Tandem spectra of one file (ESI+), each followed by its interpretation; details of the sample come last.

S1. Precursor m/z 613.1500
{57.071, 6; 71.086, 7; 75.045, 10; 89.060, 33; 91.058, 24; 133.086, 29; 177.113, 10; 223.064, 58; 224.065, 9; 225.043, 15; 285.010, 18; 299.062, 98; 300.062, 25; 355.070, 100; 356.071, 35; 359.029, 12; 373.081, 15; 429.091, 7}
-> Reads as siloxane background ion. Estimated probability 0.95. Retention 19.6 min.

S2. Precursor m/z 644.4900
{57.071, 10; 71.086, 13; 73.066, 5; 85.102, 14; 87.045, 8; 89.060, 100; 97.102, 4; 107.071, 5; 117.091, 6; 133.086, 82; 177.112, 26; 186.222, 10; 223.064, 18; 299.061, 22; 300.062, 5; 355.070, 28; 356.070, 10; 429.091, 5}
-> Ion C32H70NO11+, likely [M+NH4]+ of C32H66O11; structure open. Class: Organooxygen compounds. A better scan would help confirm this. Estimated probability 0.76. Retention 19.6 min.
Structure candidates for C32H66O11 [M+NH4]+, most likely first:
  CCCCCCCCCCCCOCCOCCOCCOCCOCCOCCOCCOCCOCCOCCO 0.38
  not listed 0.62
Peak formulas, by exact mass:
  186.222: C12H28N+
  177.112: C8H17O4+
  133.086: C6H13O3+
  117.091: C6H13O2+
  107.071: C4H11O3+
  89.060: C4H9O2+
  87.045: C4H7O2+
  85.102: C6H13+
  73.066: C4H9O+
  71.086: C5H11+
  57.071: C4H9+

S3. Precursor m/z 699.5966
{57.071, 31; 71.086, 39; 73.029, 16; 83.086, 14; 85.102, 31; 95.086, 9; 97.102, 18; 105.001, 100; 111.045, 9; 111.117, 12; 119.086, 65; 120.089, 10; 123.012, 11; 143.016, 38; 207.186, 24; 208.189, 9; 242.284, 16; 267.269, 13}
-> Ion formula probably C42H83O5S+. Estimated probability 0.61. Retention 19.9 min.
Peak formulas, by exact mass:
  267.269: C18H35O+
  143.016: C6H7O2S+
  123.012: C3H7O3S+
  119.086: C9H11+
  111.117: C8H15+
  111.045: C6H7O2+
  105.001: C3H5O2S+
  97.102: C7H13+
  95.086: C7H11+
  85.102: C6H13+
  83.086: C6H11+
  73.029: C3H5O2+
  71.086: C5H11+
  57.071: C4H9+

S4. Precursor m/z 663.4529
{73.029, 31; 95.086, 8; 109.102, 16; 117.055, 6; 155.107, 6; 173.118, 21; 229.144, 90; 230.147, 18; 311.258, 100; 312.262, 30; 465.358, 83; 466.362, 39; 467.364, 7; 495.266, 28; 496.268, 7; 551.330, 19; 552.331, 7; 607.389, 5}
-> Composition C42H64O4P+; not identified further. Retention 19.3 min.

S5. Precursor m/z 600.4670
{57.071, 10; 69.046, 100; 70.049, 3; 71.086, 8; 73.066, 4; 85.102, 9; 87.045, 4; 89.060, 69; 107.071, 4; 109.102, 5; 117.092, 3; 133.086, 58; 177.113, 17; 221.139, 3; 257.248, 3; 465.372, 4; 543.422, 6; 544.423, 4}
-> Ion formula probably C30H66NO10+. The call may need more than this one scan. Estimated probability 0.74. Retention 19.7 min.
Structure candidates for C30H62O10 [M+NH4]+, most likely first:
  Polidocanol, CCCCCCCCCCCCOCCOCCOCCOCCOCCOCCOCCOCCOCCO 0.48
  not listed 0.52
Peak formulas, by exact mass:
  177.113: C8H17O4+
  133.086: C6H13O3+
  109.102: C8H13+
  89.060: C4H9O2+
  85.102: C6H13+
  73.066: C4H9O+
  71.086: C5H11+
  57.071: C4H9+

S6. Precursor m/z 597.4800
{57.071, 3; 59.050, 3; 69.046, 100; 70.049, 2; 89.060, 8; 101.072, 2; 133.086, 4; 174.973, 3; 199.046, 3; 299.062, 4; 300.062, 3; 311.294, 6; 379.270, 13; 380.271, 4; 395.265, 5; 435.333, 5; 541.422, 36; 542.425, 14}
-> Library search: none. No confident formula. Neutral losses: C4H8 to 541.422. Small ions: 89.060 C4H9O2+, 69.046 C3H5N2+. Retention 20.0 min.

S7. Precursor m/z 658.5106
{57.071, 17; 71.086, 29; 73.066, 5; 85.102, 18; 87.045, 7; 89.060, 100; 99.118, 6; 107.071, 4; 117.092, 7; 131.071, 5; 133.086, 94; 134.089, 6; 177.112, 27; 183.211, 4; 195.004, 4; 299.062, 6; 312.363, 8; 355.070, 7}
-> [M+NH4]+ of C33H68O11; a weak lead is C13-Alcohol-10-ethoxylate, CCCCCCCCCCCCCOCCOCCOCCOCCOCCOCCOCCOCCOCCOCCO or something close to it. Class: Organooxygen compounds. Estimated probability 0.52. Retention 19.8 min.
Structure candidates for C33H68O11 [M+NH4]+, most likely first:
  C13-Alcohol-10-ethoxylate, CCCCCCCCCCCCCOCCOCCOCCOCCOCCOCCOCCOCCOCCOCCO 0.21
  CC(C)CCCCCCCCCCOCCOCCOCCOCCOCCOCCOCCOCCOCCOCCO 0.04
  not listed 0.75
Peak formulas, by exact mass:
  312.363: C21H46N+
  183.211: C13H27+
  177.112: C8H17O4+
  133.086: C6H13O3+
  131.071: C6H11O3+
  117.092: C6H13O2+
  99.118: C7H15+
  89.060: C4H9O2+
  87.045: C4H7O2+
  85.102: C6H13+
  73.066: C4H9O+
  71.086: C5H11+
  57.071: C4H9+

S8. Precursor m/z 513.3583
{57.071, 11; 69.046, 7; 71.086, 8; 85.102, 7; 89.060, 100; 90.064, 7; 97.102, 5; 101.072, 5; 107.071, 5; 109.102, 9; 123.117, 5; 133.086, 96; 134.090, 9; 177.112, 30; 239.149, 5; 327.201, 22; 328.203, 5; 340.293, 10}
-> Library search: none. No confident formula. Small ions: 123.117 C9H15+, 109.102 C8H13+, 101.072 C4H9N2O+, 97.102 C7H13+, 89.060 C4H9O2+, 85.102 C6H13+, 71.086 C5H11+, 69.046 C3H5N2+, 57.071 C4H9+. Possible markers: 89.060 (polyethylene glycol unit). Retention 19.5 min.

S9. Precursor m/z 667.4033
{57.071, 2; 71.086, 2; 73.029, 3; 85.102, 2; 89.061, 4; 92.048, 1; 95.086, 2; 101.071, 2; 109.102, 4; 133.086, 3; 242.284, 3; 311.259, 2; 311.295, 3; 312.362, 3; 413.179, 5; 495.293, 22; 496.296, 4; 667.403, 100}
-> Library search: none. No confident formula. Small ions: 109.102 C8H13+, 101.071 C4H9N2O+, 95.086 C7H11+, 89.061 C4H9O2+, 85.102 C6H13+, 73.029 C3H5O2+, 71.086 C5H11+, 57.071 C4H9+. Possible markers: 89.061 (polyethylene glycol unit). Retention 19.3 min.

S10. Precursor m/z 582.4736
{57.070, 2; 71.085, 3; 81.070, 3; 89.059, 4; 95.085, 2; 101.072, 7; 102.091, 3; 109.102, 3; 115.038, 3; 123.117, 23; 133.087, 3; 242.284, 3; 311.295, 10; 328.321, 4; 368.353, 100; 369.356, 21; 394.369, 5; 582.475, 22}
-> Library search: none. No confident formula. Small ions: 123.117 C9H15+, 101.072 C4H9N2O+. Retention 19.8 min.

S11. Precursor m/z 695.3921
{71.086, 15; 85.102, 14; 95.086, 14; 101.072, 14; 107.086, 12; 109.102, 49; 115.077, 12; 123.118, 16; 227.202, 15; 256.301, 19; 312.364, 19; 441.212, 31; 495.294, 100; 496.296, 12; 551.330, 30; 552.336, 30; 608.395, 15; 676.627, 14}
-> Tentatively CC(C)(C)c1cc(CCC(=O)OCC(CO)(CO)COC(=O)CCc2cc(C(C)(C)C)c(O)c(C(C)(C)C)c2)cc(C(C)(C)C)c1O (C39H60O8, [M+K]+). Another ion of the same compound would help confirm this. Estimated probability 0.60. Retention 19.6 min.
Peak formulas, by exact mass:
  552.336: C36H49KO2+•
  551.330: C36H48KO2+
  495.294: C27H43O8+
  227.202: C14H27O2+
  123.118: C9H15+
  115.077: C6H11O2+
  109.102: C8H13+
  107.086: C8H11+
  95.086: C7H11+
  85.102: C6H13+
  71.086: C5H11+

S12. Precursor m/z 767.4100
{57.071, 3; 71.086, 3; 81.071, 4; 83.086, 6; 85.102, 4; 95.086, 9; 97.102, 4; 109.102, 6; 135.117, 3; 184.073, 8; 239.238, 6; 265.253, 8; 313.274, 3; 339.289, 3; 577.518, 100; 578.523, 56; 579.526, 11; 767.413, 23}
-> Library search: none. No confident formula. Small ions: 109.102 C8H13+, 95.086 C7H11+, 83.086 C6H11+. Retention 19.3 min.

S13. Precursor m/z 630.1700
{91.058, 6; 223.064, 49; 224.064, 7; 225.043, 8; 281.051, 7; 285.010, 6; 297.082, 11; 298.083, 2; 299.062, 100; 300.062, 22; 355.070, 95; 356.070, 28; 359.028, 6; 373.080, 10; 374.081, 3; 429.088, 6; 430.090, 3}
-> Reads as siloxane background ion. Estimated probability 0.95. Retention 19.8 min.

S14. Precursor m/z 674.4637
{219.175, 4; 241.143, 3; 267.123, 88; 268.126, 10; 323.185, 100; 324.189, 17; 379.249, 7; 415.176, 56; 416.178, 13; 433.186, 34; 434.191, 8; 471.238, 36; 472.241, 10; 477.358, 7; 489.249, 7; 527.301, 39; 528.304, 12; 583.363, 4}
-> Likely CC(C)(C)c1cc(CCC(=O)OCC(CO)(CO)COC(=O)CCc2cc(C(C)(C)C)c(O)c(C(C)(C)C)c2)cc(C(C)(C)C)c1O (C39H60O8, [M+NH4]+). Estimated probability 0.78. Retention 19.5 min.
Structure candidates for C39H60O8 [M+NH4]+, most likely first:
  CC(C)(C)c1cc(CCC(=O)OCC(CO)(CO)COC(=O)CCc2cc(C(C)(C)C)c(O)c(C(C)(C)C)c2)cc(C(C)(C)C)c1O 0.78
  not listed 0.22
Peak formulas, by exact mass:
  489.249: C27H37O8+
  477.358: C29H49O5+
  433.186: C23H29O8+
  379.249: C22H35O5+
  323.185: C18H27O5+
  267.123: C14H19O5+
  219.175: C15H23O+ (piece *Cc1cc(C(C)(C)C)c(O)c(C(C)(C)C)c1)

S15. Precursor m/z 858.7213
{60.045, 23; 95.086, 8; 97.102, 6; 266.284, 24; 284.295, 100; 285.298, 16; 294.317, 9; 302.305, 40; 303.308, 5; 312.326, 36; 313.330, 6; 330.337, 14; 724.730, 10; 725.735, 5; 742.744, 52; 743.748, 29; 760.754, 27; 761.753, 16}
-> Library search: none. No confident formula. Small ions: 97.102 C7H13+, 95.086 C7H11+, 60.045 C2H6NO+. Retention 19.4 min.

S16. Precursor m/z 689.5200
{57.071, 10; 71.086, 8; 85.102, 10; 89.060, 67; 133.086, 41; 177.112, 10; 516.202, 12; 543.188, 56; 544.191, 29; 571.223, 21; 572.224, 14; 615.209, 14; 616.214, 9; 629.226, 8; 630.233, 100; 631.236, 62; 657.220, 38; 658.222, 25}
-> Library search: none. No confident formula. Small ions: 89.060 C4H9O2+, 85.102 C6H13+, 71.086 C5H11+, 57.071 C4H9+. Possible markers: 89.060 (polyethylene glycol unit). Retention 19.3 min.

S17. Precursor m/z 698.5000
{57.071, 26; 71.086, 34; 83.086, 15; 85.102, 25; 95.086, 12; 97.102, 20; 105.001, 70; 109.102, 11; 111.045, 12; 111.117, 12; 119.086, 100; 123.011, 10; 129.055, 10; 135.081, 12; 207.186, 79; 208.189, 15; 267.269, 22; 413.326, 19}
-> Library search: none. No confident formula. Small ions: 119.086 C9H11+, 111.117 C8H15+, 109.102 C8H13+, 97.102 C7H13+, 95.086 C7H11+, 85.102 C6H13+, 83.086 C6H11+, 71.086 C5H11+, 57.071 C4H9+. Retention 20.0 min.

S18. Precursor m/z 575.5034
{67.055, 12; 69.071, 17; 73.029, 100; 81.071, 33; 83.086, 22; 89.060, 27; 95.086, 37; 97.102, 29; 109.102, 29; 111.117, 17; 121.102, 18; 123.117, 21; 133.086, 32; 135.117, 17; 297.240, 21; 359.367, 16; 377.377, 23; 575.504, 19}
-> Ion formula probably C37H67O4+. Retention 19.6 min.
Peak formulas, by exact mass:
  575.504: C37H67O4+ precursor
  377.377: C26H49O+
  359.367: C26H47+
  135.117: C10H15+
  123.117: C9H15+
  121.102: C9H13+
  111.117: C8H15+
  109.102: C8H13+
  97.102: C7H13+
  95.086: C7H11+
  83.086: C6H11+
  81.071: C6H9+
  73.029: C3H5O2+
  69.071: C5H9+
  67.055: C5H7+

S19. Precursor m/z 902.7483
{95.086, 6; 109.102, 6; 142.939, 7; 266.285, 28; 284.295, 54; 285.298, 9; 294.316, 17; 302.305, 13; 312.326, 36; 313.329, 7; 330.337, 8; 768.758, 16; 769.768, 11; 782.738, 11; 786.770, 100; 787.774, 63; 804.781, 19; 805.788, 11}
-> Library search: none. No confident formula. Small ions: 109.102 C8H13+, 95.086 C7H11+. Retention 19.5 min.

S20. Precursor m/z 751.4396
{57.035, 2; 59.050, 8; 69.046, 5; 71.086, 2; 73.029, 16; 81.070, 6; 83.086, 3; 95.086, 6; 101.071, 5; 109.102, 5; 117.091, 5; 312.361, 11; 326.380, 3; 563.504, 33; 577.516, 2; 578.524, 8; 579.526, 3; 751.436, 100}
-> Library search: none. No confident formula. Small ions: 109.102 C8H13+, 101.071 C4H9N2O+, 95.086 C7H11+, 83.086 C6H11+, 81.070 C6H9+, 73.029 C3H5O2+, 71.086 C5H11+, 69.046 C3H5N2+, 59.050 C3H7O+, 57.035 C3H5O+. Retention 19.5 min.

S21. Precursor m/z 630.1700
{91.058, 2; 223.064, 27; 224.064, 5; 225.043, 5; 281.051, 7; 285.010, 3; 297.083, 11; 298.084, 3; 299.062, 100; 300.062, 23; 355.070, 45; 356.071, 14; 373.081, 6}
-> Reads as siloxane background ion. Estimated probability 0.95. Retention 19.4 min.

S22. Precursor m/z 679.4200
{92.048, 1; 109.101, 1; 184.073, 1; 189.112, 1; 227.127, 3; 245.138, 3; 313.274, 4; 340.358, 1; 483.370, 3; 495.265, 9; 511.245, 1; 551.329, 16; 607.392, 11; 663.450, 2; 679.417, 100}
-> Ion formula probably C39H60NaO8+. Another ion of the same compound would help confirm this. Retention 19.5 min.

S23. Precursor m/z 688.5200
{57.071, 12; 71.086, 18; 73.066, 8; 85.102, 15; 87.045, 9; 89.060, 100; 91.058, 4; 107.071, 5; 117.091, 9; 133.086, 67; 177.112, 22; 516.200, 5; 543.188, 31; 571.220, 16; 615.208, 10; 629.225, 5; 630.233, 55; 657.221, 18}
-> [M+NH4]+ of C34H70O12; a weak lead is CCCCCCCCCCCCOCCOCCOCCOCCOCCOCCOCCOCCOCCOCCOCCO or something close to it. Class: Organooxygen compounds. Estimated probability 0.51. Retention 19.3 min.
Structure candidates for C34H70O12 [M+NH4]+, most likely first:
  CCCCCCCCCCCCOCCOCCOCCOCCOCCOCCOCCOCCOCCOCCOCCO 0.24
  not listed 0.76
Peak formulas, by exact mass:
  177.112: C8H17O4+
  133.086: C6H13O3+
  117.091: C6H13O2+
  107.071: C4H11O3+
  89.060: C4H9O2+
  87.045: C4H7O2+
  85.102: C6H13+
  73.066: C4H9O+
  71.086: C5H11+
  57.071: C4H9+

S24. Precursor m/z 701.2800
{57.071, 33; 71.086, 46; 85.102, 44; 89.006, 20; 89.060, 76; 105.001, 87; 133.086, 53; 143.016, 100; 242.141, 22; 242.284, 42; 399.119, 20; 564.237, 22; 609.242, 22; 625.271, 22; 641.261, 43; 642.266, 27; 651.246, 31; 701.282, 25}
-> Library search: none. No confident formula. Neutral losses: C2H4O2 to 641.261. Small ions: 89.060 C4H9O2+, 85.102 C6H13+, 71.086 C5H11+, 57.071 C4H9+. Possible markers: 89.060 (polyethylene glycol unit). Retention 19.4 min.

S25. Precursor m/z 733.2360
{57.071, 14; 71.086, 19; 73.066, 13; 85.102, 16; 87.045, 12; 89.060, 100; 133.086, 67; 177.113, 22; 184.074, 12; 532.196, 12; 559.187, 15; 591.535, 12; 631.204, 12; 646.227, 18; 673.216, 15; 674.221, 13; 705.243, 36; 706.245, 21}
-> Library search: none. No confident formula. Neutral losses: CO to 705.243, C2H4O2 to 673.216. Small ions: 89.060 C4H9O2+, 87.045 C4H7O2+, 85.102 C6H13+, 73.066 C4H9O+, 71.086 C5H11+, 57.071 C4H9+. Possible markers: 89.060 (polyethylene glycol unit). Retention 19.4 min.

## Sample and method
Sample origin: Nostoc punctiforme
Acquired on: Q Exactive
Study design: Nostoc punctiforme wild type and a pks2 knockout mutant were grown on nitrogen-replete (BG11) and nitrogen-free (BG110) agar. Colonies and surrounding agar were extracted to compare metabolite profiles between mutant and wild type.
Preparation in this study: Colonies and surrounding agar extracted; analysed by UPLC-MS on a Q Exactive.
Sample: strain: ATCC 29133 (PCC 73102); extract: colony and surrounding agar; genotype: pks2 knockout
Project: Nostoc punctiforme ATCC 29133
